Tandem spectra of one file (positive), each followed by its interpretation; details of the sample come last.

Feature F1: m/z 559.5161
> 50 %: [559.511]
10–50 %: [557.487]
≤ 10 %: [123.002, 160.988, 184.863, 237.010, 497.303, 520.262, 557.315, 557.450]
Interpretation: Reads as inorganic or metal-containing ion. A better scan would help confirm this. Elutes at 7.5 min.

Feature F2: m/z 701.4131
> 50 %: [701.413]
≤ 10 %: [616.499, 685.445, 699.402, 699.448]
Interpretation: Tentative composition C42H63KO4P+. Another ion of the same compound would help confirm this. Elutes at 8.4 min.

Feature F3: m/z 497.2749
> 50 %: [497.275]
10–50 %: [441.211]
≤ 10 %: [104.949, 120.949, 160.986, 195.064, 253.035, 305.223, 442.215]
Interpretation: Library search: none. Candidate ion formulas, none certain: C24H42NaO9+ (74% of fragment height). Precursor loses C4H8 to 441.211. Elutes at 5.6 min.

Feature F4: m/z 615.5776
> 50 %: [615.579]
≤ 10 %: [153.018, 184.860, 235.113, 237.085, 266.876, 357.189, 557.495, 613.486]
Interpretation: Reads as inorganic or metal-containing ion. A better scan would help confirm this. Elutes at 7.4 min.

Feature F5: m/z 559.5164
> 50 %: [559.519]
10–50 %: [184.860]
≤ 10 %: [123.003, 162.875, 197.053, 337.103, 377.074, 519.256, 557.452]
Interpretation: Reads as inorganic or metal-containing ion. A better scan would help confirm this. Elutes at 7.2 min.

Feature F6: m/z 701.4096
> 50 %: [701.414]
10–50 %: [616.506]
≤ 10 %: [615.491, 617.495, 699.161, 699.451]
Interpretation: Tentative composition C42H63KO4P+. Another ion of the same compound would help confirm this. Elutes at 8.5 min.

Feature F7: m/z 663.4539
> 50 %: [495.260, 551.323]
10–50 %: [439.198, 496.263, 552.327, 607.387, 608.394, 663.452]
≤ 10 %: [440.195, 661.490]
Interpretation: Tentative composition C42H64O4P+. Another ion of the same compound would help confirm this. Much of the strong signal is not assigned to this ion. Elutes at 8.5 min.

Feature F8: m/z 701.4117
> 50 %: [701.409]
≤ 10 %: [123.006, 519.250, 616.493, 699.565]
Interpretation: Tentative composition C42H63KO4P+. Another ion of the same compound would help confirm this. Elutes at 8.4 min.

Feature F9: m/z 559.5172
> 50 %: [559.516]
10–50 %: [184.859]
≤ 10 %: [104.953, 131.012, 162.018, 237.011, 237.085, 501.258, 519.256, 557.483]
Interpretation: Reads as inorganic or metal-containing ion. A better scan would help confirm this. Elutes at 7.4 min.

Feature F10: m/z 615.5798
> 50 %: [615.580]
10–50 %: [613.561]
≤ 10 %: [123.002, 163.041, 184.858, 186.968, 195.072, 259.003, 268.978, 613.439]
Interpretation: Reads as inorganic or metal-containing ion. A better scan would help confirm this. Elutes at 8.1 min.

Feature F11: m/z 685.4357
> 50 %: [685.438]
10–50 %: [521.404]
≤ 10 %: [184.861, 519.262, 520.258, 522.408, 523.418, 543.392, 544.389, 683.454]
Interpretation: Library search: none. Candidate ion formulas, none certain: C40H61O9+ (76% of fragment height). Elutes at 6.9 min.

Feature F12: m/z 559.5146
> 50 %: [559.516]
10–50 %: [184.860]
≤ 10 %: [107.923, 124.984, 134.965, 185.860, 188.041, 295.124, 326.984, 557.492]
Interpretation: Reads as inorganic or metal-containing ion. A better scan would help confirm this. Elutes at 7.4 min.

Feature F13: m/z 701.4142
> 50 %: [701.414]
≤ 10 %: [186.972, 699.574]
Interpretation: Tentative composition C42H63KO4P+. Another ion of the same compound would help confirm this. Elutes at 8.4 min.

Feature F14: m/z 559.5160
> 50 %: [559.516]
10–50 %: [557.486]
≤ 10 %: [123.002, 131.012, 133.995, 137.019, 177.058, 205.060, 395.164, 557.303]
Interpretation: Reads as inorganic or metal-containing ion. A better scan would help confirm this. Elutes at 7.5 min.

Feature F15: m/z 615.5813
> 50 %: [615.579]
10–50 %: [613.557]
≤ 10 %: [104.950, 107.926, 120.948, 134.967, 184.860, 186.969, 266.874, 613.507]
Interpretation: Reads as inorganic or metal-containing ion. A better scan would help confirm this. Elutes at 7.6 min.

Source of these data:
Sample origin: Pseudomonas fluorescens
Instrument: impact HD
Sample: extract: 50% methanol in water; time: day 0; material: ground coffee culture extract
Dataset: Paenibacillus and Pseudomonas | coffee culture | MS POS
